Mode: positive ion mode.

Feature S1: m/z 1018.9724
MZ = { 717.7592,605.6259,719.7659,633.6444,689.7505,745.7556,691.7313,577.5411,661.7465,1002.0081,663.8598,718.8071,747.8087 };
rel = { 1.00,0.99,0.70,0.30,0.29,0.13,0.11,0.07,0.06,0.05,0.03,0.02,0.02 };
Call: The ion is C65H128NO6+. This scan alone may not settle the call. It comes off at 4489 s.

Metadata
Organism: Homo sapiens
Instrument: LTQ Orbitrap Velos
Preparation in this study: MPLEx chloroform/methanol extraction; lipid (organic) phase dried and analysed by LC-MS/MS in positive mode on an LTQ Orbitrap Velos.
This injection: method: lipidomics, positive mode; treatment: icMERS-CoV infection; material: Calu-3 2B4 cells; time: 3 hours
Title: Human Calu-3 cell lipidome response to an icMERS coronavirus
